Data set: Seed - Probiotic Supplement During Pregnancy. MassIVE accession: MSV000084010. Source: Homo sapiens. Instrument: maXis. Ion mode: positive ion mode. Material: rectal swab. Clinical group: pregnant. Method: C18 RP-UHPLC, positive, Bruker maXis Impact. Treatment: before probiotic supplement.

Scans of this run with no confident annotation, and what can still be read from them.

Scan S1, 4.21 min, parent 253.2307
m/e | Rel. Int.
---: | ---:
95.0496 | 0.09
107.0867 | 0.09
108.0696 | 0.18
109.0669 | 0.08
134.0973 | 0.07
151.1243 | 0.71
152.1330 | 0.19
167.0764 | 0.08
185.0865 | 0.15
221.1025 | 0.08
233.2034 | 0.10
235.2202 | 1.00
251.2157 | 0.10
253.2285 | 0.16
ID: Precursor loses H2O to 235.2202. Low-mass fragments fit 151.1243 C9H15N2+.

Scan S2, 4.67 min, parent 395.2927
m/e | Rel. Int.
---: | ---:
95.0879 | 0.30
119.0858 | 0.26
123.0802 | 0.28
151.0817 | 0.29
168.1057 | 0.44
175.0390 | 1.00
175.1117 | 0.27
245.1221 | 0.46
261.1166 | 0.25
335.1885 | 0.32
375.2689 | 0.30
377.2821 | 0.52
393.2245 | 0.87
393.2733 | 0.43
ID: Precursor loses H2O to 377.2821. Low-mass fragments fit 119.0858 C9H11+.

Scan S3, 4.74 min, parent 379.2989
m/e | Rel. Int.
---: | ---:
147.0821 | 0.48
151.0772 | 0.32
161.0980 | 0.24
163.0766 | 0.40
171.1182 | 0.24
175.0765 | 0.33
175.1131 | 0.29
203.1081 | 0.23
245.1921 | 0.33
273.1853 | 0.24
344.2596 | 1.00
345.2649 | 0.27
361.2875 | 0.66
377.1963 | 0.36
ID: Ion formula probably C22H39N2O3+. Confidence 0.54.
Peak formulas, by exact mass: 163.0766: C10H11O2+ | 171.1182: C13H15+ | 175.0765: C11H11O2+ | 175.1131: C12H15O+ | 203.1081: C13H15O2+ | 344.2596: C22H34NO2+ (H2O + NH3 lost) | 361.2875: C22H37N2O2+ (H2O lost)

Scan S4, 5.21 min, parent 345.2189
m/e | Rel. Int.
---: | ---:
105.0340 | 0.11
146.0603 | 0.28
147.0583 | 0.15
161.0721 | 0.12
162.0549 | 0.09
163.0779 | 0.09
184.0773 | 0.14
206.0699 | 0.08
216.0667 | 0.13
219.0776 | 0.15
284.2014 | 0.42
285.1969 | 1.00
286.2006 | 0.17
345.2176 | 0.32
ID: C20H29N2O3+; most likely C20H28N2O3 as [M+H]+. No structure assigned. Confidence 0.83.
Peak formulas, by exact mass: 105.0340: C7H5O+ | 146.0603: C9H8NO+ | 161.0721: C9H9N2O+ | 162.0549: C9H8NO2+ | 216.0667: C12H10NO3+ | 219.0776: C11H11N2O3+ | 284.2014: C19H26NO+ (CH3NO2 lost) | 285.1969: C18H25N2O+ (C2H4O2 lost) | 345.2176: C20H29N2O3+ precursor

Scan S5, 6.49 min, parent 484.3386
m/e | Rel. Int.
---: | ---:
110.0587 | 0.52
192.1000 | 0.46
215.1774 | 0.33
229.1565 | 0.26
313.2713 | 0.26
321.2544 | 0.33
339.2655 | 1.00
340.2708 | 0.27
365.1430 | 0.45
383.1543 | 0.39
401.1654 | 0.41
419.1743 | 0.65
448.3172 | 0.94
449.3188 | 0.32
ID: Precursor loses 2 H2O to 448.3172.

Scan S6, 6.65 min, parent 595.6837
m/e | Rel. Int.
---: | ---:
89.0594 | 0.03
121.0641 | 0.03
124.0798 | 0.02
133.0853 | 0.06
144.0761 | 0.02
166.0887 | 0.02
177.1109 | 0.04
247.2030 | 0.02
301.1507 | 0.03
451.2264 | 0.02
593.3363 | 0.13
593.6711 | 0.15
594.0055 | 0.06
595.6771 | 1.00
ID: Low-mass fragments fit 144.0761 C5H10N3O2+, 89.0594 C4H9O2+. Possible markers: 89.0594 (polyethylene glycol unit).

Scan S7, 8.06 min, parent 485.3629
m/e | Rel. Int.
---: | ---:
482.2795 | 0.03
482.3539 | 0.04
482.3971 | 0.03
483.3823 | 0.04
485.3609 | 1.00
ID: Ion formula probably C31H49O4+.
